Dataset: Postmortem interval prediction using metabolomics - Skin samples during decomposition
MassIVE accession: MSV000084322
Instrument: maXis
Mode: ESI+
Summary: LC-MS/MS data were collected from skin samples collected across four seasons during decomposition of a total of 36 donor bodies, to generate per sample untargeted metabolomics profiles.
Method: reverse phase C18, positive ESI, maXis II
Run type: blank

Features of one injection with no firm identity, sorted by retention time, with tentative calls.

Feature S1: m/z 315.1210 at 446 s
105.0333 | 16 = C7H5O+ benzoyl / 106.0260 | 8 / 149.0593 | 100 = C9H9O2+ (loss of C9H10O3) / 150.0578 | 14 / 150.1862 | 2 / 180.0149 | 6 / 259.1376 | 8 / 293.1710 | 13
What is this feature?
Likely Diethylene glycol dibenzoate, O=C(OCCOCCOC(=O)c1ccccc1)c1ccccc1 (C18H18O5, [M+H]+). (p = 0.83).
Candidates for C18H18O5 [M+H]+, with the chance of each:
Diethylene glycol dibenzoate, O=C(OCCOCCOC(=O)c1ccccc1)c1ccccc1: 83%
not listed: 17%

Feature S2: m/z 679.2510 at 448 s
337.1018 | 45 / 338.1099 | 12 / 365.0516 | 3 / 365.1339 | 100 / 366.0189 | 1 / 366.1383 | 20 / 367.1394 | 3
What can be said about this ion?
Ranked ion formulas (unconfirmed): C40H39O10+ (score 0.15, explains 100%).

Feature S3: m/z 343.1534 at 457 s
105.0321 | 19 = C7H5O+ / 157.9685 | 3 / 163.0750 | 100 = C10H11O2+ (loss of C10H12O3) / 164.0761 | 23 / 279.1569 | 2 / 298.8833 | 3 / 320.0646 | 4 / 324.3172 | 4 / 325.2653 | 6 / 341.1169 | 4 / 341.2826 | 7
What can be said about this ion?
[M+H]+ of C20H22O5; best candidate, uncertain: Di(propylene glycol) dibenzoate, CC(COCC(C)OC(=O)c1ccccc1)OC(=O)c1ccccc1. This scan alone may not settle the call. (p = 0.50).
Candidates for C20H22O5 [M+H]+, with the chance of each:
Di(propylene glycol) dibenzoate, CC(COCC(C)OC(=O)c1ccccc1)OC(=O)c1ccccc1: 50%
2-(2-benzoyloxypropoxy)propyl benzoate, CC(COC(=O)c1ccccc1)OCC(C)OC(=O)c1ccccc1: 7%
3-(3-benzoyloxypropoxy)propyl benzoate, O=C(OCCCOCCCOC(=O)c1ccccc1)c1ccccc1: 7%
3-(2-benzoyloxypropoxy)propyl benzoate, CC(COCCCOC(=O)c1ccccc1)OC(=O)c1ccccc1: 3%
not listed: 33%

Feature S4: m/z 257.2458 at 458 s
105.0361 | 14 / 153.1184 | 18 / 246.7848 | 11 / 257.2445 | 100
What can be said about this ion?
Tentative composition C16H33O2+. This scan alone may not settle the call.

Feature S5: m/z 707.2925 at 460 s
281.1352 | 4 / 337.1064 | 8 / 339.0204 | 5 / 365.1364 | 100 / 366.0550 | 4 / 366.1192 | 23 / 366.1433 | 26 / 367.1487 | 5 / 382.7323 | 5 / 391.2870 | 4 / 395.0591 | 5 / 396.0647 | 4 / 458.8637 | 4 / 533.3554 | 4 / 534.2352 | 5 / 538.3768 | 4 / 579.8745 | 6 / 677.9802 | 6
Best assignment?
Unknown.

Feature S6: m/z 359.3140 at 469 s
83.0825 | 3 / 95.0850 | 19 = C7H11+ / 97.0804 | 4 / 97.1018 | 7 = C7H13+ / 109.1039 | 7 / 111.1214 | 5 / 123.1171 | 6 = C9H15+ / 137.1295 | 7 / 163.0712 | 12 / 164.0804 | 4 / 249.2303 | 3 / 249.2579 | 9 = C18H33+ (loss of C3H10O4) / 267.2090 | 4 / 267.2670 | 88 = C18H35O+ (loss of C3H8O3) / 268.2668 | 17 / 285.2754 | 14 / 341.3041 | 100 = C21H41O3+ (loss of H2O) / 342.3036 | 28
Which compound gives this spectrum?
Tentatively the lipid MG 18:0 (C21H42O4, [M+H]+). This scan alone may not settle the call. (p = 0.54)

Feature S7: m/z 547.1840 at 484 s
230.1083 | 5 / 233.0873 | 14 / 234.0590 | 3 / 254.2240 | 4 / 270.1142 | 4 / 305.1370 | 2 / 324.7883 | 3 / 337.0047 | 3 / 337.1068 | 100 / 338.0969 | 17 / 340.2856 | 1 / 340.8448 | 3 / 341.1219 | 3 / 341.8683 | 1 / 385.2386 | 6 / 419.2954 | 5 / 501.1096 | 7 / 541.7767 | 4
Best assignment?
Ranked ion formulas (unconfirmed): C25H31N4O8S+ (score 0.11, explains 72%).

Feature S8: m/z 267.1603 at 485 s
125.1338 | 20 = C9H17+ (loss of C6H6O4) / 226.2274 | 17 / 267.1574 | 100 = C15H23O4+ (precursor)
Which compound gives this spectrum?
Tentative composition C15H23O4+. This scan alone may not settle the call. (p = 0.77).
Candidates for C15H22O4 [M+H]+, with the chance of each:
2-(2,3,4-trimethoxyphenyl)cyclohexan-1-ol, COc1ccc(C2CCCCC2O)c(OC)c1OC: 27%
not listed: 73%

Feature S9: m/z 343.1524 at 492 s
105.0336 | 24 = C7H5O+ / 106.0395 | 9 / 163.0772 | 100 = C10H11O2+ (loss of C10H12O3) / 164.0831 | 31 / 225.0387 | 5 / 240.2250 | 13 / 242.1648 | 7 / 253.0599 | 6 / 253.1433 | 4 / 326.2487 | 6 / 341.0188 | 7 / 341.1205 | 7 / 341.2712 | 4
Annotation?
[M+H]+ of C20H22O5; best candidate, uncertain: Di(propylene glycol) dibenzoate, CC(COCC(C)OC(=O)c1ccccc1)OC(=O)c1ccccc1. Likely class: Benzene and substituted derivatives. (p = 0.59).
Candidates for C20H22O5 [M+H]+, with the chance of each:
Di(propylene glycol) dibenzoate, CC(COCC(C)OC(=O)c1ccccc1)OC(=O)c1ccccc1: 59%
2-(2-benzoyloxypropoxy)propyl benzoate, CC(COC(=O)c1ccccc1)OCC(C)OC(=O)c1ccccc1: 11%
3-(3-benzoyloxypropoxy)propyl benzoate, O=C(OCCCOCCCOC(=O)c1ccccc1)c1ccccc1: 10%
2-(1-benzoyloxypropan-2-yloxy)propyl benzoate, CC(COC(=O)c1ccccc1)OC(C)COC(=O)c1ccccc1: 9%
not listed: 11%

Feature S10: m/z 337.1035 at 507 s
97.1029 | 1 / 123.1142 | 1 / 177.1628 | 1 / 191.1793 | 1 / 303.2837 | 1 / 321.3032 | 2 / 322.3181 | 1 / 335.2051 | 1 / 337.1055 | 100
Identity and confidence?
Tentative composition C18H18NaO5+. This ion alone may not settle the call.

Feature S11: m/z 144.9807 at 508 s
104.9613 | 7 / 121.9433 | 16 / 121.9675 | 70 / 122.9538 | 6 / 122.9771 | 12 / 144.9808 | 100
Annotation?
Reads as iron adduct ion (FeC3H7NO2+). This scan alone may not settle the call. (p = 0.93)

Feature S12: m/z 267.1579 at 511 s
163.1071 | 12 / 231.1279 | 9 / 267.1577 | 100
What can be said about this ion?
Tentative composition C15H23O4+. This scan alone may not settle the call.

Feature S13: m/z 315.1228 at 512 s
104.8894 | 8 / 105.0343 | 15 = C7H5O+ benzoyl / 149.0592 | 100 = C9H9O2+ (loss of C9H10O3) / 150.0573 | 7 / 150.0763 | 8 / 251.2006 | 7 / 256.1490 | 7 / 296.2112 | 13
Best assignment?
Likely Diethylene glycol dibenzoate, O=C(OCCOCCOC(=O)c1ccccc1)c1ccccc1 (C18H18O5, [M+H]+). (p = 0.72).
Candidates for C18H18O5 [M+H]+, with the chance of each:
Diethylene glycol dibenzoate, O=C(OCCOCCOC(=O)c1ccccc1)c1ccccc1: 72%
not listed: 28%

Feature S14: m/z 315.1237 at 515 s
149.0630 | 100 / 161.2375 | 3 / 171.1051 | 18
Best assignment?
Tentative composition C18H19O5+. This scan alone may not settle the call. Some main peaks are unassigned, so the spectrum may be mixed.

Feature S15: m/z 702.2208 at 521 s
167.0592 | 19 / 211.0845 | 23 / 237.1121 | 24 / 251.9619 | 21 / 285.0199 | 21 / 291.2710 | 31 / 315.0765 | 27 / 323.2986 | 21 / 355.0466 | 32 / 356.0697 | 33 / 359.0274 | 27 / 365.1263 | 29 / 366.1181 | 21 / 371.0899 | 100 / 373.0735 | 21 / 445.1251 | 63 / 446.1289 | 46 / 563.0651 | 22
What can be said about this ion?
Ranked ion formulas (unconfirmed): C30H40NO18+ (score 0.49, explains 91%).

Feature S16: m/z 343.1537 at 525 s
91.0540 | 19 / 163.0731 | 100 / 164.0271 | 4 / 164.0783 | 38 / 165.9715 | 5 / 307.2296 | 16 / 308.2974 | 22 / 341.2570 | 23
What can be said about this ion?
The ion is C20H23O5+. This scan alone may not settle the call. Some main peaks are unassigned, so the spectrum may be mixed.

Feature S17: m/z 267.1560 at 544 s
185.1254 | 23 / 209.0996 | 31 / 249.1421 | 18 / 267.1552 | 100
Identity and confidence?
Tentative composition C13H24NaO4+. This scan alone may not settle the call.

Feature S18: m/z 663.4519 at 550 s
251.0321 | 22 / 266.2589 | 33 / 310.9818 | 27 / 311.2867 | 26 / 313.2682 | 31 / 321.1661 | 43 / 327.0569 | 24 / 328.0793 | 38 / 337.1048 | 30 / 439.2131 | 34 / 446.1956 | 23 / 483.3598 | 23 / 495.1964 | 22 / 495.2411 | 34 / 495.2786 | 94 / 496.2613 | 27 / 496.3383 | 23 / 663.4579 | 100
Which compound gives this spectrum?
The ion is C42H64O4P+. This scan alone may not settle the call. Some main peaks are unassigned, so the spectrum may be mixed.

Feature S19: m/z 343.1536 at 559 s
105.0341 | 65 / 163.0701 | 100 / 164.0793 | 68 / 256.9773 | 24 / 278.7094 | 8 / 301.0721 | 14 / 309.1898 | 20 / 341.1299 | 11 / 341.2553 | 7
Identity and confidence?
The ion is C20H23O5+. This scan alone may not settle the call. Some main peaks are unassigned, so the spectrum may be mixed.

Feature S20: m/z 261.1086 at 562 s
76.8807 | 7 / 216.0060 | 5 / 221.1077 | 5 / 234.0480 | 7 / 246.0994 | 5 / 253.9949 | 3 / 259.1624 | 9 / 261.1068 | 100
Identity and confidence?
Tentative composition C13H18NaO4+. This ion alone may not settle the call.

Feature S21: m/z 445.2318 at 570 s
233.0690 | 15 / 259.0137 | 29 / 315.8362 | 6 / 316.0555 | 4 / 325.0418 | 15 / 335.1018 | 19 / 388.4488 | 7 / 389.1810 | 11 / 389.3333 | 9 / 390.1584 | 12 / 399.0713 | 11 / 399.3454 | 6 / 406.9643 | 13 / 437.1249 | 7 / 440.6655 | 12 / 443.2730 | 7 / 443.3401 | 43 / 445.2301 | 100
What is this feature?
Tentative composition C20H39NaO7P+. This ion alone may not settle the call. Some main peaks are unassigned, so the spectrum may be mixed.

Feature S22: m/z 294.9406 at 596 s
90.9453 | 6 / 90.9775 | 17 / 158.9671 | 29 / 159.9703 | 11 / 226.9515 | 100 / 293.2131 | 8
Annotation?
Reads as salt cluster ion (C4O4F6Na3+). (p = 0.97)

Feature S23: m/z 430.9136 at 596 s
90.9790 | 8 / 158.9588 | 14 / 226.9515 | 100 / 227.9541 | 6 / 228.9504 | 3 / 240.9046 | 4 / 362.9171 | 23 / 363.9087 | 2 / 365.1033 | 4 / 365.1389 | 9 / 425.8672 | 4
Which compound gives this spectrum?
Reads as inorganic or metal-containing ion. (p = 0.80)

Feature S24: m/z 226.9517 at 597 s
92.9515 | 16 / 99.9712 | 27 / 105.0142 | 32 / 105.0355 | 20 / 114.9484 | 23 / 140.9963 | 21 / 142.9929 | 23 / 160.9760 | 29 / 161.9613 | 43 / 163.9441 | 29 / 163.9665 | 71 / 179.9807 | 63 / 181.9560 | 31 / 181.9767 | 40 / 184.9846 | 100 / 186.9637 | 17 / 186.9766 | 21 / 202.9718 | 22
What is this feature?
Reads as inorganic or metal-containing ion. This scan alone may not settle the call. (p = 0.78)

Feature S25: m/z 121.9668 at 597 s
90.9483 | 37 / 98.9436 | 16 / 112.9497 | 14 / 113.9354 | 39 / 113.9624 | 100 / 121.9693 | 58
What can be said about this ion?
Reads as inorganic or metal-containing ion. This scan alone may not settle the call. (p = 0.72)
